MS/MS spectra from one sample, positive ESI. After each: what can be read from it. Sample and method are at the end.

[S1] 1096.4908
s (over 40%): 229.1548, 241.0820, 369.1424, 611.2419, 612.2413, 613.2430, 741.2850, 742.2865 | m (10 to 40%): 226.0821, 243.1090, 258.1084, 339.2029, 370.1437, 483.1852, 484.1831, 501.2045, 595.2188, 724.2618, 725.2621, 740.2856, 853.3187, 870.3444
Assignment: Unassigned. Observed at 188 s.

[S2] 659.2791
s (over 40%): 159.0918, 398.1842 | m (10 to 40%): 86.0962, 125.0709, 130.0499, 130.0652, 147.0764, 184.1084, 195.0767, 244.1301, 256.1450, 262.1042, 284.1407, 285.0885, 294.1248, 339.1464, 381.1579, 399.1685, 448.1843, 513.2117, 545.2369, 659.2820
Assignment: Likely NC(=O)CCC(NC(=O)C(CC(=O)O)NC(=O)C(Cc1c[nH]c2ccccc12)NC(=O)C1CCCN1C(=O)C(N)CC(N)=O)C(=O)O or a close isomer (C29H38N8O10, [M+H]+). Observed at 188 s.
Assigned peaks: m/z 659.2820 C29H39N8O10+ (precursor) | m/z 545.2369 C25H33N6O8+ | m/z 381.1579 C22H23NO5+• | m/z 339.1464 C18H19N4O3+ | m/z 294.1248 C17H16N3O2+ | m/z 285.0885 C16H9N6+ | m/z 284.1407 C18H20O3+• | m/z 256.1450 C15H18N3O+ | m/z 195.0767 C9H11N2O3+ | m/z 184.1084 C8H14N3O2+ | m/z 159.0918 C10H11N2+ | m/z 147.0764 C5H11N2O3+ | m/z 130.0652 C9H8N+ | m/z 130.0499 C5H8NO3+ | m/z 125.0709 C6H9N2O+ | m/z 86.0962 C5H12N+
Chance of each structure for C29H38N8O10 [M+H]+: NC(=O)CCC(NC(=O)C(CC(=O)O)NC(=O)C(Cc1c[nH]c2ccccc12)NC(=O)C1CCCN1C(=O)C(N)CC(N)=O)C(=O)O (71%) | other (29%)

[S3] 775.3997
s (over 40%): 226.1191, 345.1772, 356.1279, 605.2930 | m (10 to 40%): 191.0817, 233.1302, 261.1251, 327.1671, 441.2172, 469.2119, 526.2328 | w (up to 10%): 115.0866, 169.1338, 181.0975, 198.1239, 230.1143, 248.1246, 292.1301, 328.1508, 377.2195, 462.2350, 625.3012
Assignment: C36H55N8O11+; most likely C36H54N8O11 as [M+H]+. No structure assigned. Observed at 188 s.
Assigned peaks: m/z 605.2930 C28H41N6O9+ | m/z 469.2119 C15H31N7O10+• | m/z 356.1279 C23H18NO3+ | m/z 226.1191 C10H16N3O3+ | m/z 198.1239 C9H16N3O2+ | m/z 191.0817 C10H11N2O2+ | m/z 181.0975 C9H13N2O2+ | m/z 169.1338 C9H17N2O+ | m/z 115.0866 C5H11N2O+

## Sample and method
Sample origin: Escherichia coli
Acquired on: Orbitrap ID-X
Medium: M20
Method: Orbitrap ID-X LC-MS/MS
Extract: XAD resin
Study: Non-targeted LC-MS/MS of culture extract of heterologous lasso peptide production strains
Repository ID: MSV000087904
